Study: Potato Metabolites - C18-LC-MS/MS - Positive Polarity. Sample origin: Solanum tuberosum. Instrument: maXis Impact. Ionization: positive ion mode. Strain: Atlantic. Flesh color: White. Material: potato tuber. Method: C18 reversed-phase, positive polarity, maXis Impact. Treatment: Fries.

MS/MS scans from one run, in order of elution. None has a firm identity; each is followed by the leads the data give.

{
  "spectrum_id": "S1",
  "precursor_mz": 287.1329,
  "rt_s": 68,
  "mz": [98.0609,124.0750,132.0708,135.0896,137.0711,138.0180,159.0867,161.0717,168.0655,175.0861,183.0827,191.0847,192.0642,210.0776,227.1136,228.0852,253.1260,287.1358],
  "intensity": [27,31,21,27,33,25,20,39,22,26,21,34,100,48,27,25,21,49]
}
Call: Low-mass fragments fit 98.0609 C5H8NO+.

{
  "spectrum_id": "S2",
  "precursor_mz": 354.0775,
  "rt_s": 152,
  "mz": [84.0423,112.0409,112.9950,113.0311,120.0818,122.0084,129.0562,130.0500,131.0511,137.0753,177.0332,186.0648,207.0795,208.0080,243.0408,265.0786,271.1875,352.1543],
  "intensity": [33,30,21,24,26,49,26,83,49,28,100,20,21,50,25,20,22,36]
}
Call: Low-mass fragments fit 130.0500 C5H8NO3+, 120.0818 C8H10N+. Commonly read as 120.0818 (phenylalanine immonium), though other structures fit.

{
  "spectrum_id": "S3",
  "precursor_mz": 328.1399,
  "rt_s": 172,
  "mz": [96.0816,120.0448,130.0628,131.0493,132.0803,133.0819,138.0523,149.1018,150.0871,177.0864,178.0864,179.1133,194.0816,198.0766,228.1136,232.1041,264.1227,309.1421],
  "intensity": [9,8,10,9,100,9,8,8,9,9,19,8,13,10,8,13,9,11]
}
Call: Low-mass fragments fit 132.0803 C9H10N+, 96.0816 C6H10N+.

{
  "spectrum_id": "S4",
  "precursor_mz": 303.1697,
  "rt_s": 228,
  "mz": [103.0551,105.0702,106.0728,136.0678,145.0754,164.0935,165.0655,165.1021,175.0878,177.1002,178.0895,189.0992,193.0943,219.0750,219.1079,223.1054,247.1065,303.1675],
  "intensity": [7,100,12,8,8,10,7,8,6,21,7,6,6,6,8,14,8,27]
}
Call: Low-mass fragments fit 105.0702 C8H9+, 103.0551 C8H7+.

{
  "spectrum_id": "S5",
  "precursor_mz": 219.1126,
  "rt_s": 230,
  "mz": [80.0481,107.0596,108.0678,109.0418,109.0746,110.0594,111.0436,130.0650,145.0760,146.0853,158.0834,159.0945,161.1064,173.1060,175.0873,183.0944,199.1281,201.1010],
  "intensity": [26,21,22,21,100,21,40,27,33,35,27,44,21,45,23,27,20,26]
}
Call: Likely formula C12H14N2O2 ([M+H]+, ion C12H15N2O2+).

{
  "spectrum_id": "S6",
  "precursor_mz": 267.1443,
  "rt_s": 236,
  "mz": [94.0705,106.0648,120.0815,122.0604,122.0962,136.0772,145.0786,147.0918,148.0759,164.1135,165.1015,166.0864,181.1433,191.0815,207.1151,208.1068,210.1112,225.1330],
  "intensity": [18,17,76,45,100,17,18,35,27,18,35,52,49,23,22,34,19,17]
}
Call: Likely formula C12H18N4O3 ([M+H]+, ion C12H19N4O3+). (p = 0.74).
Peak assignments: m/z 225.1330 C10H17N4O2+ (C2H2O lost) | m/z 208.1068 C10H14N3O2+ (C2H5NO lost) | m/z 191.0815 C10H11N2O2+ (C2H8N2O lost) | m/z 181.1433 C9H17N4+ (C3H2O3 lost) | m/z 166.0864 C9H12NO2+ (C3H7N3O lost) | m/z 165.1015 C9H13N2O+ (C3H6N2O2 lost) | m/z 148.0759 C9H10NO+ (C3H9N3O2 lost) | m/z 147.0918 C9H11N2+ (C3H8N2O3 lost) | m/z 122.0962 C8H12N+ (C4H7N3O3 lost) | m/z 122.0604 C7H8NO+ (C5H11N3O2 lost) | m/z 120.0815 C8H10N+ (C4H9N3O3 lost) | m/z 106.0648 C7H8N+ (C5H11N3O3 lost)

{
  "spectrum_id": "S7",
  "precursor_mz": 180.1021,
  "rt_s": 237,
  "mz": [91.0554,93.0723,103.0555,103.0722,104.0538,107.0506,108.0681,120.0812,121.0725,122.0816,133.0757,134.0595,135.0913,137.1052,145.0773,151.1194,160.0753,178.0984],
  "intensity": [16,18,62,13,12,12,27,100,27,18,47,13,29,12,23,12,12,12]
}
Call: Likely formula C10H13NO2 ([M+H]+, ion C10H14NO2+). Much of the strong signal is not assigned to this ion.

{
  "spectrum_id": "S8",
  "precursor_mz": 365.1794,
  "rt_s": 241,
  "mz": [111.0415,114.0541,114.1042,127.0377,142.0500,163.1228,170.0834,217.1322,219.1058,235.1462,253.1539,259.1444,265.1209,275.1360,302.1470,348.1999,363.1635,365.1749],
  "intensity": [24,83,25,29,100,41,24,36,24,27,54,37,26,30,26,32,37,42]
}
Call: Low-mass fragments fit 163.1228 C10H15N2+, 142.0500 C6H8NO3+.

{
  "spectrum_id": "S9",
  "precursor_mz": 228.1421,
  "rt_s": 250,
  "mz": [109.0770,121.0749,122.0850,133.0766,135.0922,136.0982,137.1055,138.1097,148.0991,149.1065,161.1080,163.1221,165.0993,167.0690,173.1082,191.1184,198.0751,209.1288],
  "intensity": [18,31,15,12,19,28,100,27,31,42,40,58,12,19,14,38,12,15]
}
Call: Best ion formula, uncertain: C11H19N2O3+. What was isolated is the M+1 isotope of that ion. (p = 0.70)

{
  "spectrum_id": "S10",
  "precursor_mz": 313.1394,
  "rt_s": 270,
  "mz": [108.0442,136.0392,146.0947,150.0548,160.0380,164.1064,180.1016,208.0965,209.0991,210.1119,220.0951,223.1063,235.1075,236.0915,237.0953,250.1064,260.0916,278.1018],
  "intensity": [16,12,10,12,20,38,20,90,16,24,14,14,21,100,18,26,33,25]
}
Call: Likely formula C14H20N2O6 ([M+H]+, ion C14H21N2O6+). (p = 0.75).
Peak assignments: m/z 278.1018 C14H16NO5+ (H2O + NH3 lost) | m/z 260.0916 C14H14NO4+ (2 H2O + NH3 lost) | m/z 250.1064 C13H16NO4+ (CH5NO2 lost) | m/z 236.0915 C12H14NO4+ (C2H7NO2 lost) | m/z 235.1075 C12H15N2O3+ (C2H6O3 lost) | m/z 223.1063 C11H15N2O3+ (C3H6O3 lost) | m/z 220.0951 C12H14NO3+ (C2H7NO3 lost) | m/z 210.1119 C11H16NO3+ (C3H5NO3 lost) | m/z 208.0965 C11H14NO3+ (C3H7NO3 lost) | m/z 180.1016 C10H14NO2+ (C4H7NO4 lost) | m/z 164.1064 C10H14NO+ (C4H7NO5 lost) | m/z 160.0380 C9H6NO2+ (C5H15NO4 lost) | m/z 150.0548 C8H8NO2+ (C6H13NO4 lost) | m/z 136.0392 C7H6NO2+ (C7H15NO4 lost) | m/z 108.0442 C6H6NO+

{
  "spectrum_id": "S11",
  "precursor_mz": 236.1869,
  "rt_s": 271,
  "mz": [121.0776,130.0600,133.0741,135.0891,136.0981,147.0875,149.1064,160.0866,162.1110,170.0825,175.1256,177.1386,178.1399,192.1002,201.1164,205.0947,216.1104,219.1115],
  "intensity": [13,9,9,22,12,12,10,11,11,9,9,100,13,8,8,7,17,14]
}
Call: Best ion formula, uncertain: C12H22N5+. This spectrum alone may not be enough to confirm it.

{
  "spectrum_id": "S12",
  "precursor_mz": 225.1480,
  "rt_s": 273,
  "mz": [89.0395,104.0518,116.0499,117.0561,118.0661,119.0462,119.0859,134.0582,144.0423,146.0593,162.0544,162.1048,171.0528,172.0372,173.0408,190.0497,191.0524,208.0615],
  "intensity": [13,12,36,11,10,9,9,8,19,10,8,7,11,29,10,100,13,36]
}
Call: Best ion formula, uncertain: C13H21O3+. Much of the strong signal is not assigned to this ion.

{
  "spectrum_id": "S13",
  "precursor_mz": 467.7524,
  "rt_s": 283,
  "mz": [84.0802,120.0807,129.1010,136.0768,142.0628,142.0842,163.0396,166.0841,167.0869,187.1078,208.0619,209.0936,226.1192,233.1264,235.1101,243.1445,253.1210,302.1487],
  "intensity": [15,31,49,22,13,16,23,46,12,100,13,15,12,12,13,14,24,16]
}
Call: Low-mass fragments fit 136.0768 C8H10NO+, 120.0807 C8H10N+, 84.0802 C5H10N+. Commonly read as 136.0768 (tyrosine immonium), 120.0807 (phenylalanine immonium), 84.0802 (lysine or pipecolate immonium), though other structures fit.

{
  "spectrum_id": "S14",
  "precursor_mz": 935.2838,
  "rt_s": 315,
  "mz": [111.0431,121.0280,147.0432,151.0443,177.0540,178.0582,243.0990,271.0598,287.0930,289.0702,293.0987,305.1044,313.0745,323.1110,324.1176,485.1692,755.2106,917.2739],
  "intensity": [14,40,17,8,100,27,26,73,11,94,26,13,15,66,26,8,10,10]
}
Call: Likely formula C43H50O23 ([M+H]+, ion C43H51O23+). (p = 0.87).
Peak assignments: m/z 917.2739 C43H49O22+ (H2O lost) | m/z 485.1692 C15H33O17+ | m/z 323.1110 C16H19O7+ | m/z 313.0745 C10H17O11+ | m/z 289.0702 C15H13O6+ | m/z 287.0930 C16H15O5+ | m/z 271.0598 C15H11O5+ | m/z 177.0540 C10H9O3+ | m/z 147.0432 C9H7O2+ | m/z 121.0280 C7H5O2+ | m/z 111.0431 C6H7O2+
Candidates for C43H50O23 [M+H]+, with the chance of each: 0.16 COc1cc(C=CC(=O)OC2C(C)OC(OCC3OC(OC4=C(c5ccc(O)c(O)c5)OC5=CC(O)C=C(OC6OC(CO)C(O)C(O)C6O)C5=C4)C(O)C(O)C3O)C(O)C2O)ccc1O (in silico) | 0.84 something else

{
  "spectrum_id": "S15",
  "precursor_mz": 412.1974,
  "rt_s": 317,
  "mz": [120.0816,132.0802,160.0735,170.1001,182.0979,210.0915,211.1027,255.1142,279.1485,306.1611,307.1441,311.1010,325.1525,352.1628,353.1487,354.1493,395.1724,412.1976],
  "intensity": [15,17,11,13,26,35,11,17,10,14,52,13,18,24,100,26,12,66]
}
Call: Likely formula C21H25N5O4 ([M+H]+, ion C21H26N5O4+). Likely class: Carboxylic acids and derivatives. (p = 0.78).
Peak assignments: m/z 412.1976 C21H26N5O4+ (precursor) | m/z 395.1724 C21H23N4O4+ (NH3 lost) | m/z 353.1487 C20H21N2O4+ (CH5N3 lost) | m/z 352.1628 C20H22N3O3+ (CH4N2O lost) | m/z 307.1441 C19H19N2O2+ (C2H7N3O2 lost) | m/z 306.1611 C19H20N3O+ (C2H6N2O3 lost) | m/z 279.1485 C18H19N2O+ (C3H7N3O3 lost) | m/z 255.1142 C15H15N2O2+ (C6H11N3O2 lost) | m/z 210.0915 C14H12NO+ | m/z 132.0802 C9H10N+ | m/z 120.0816 C8H10N+
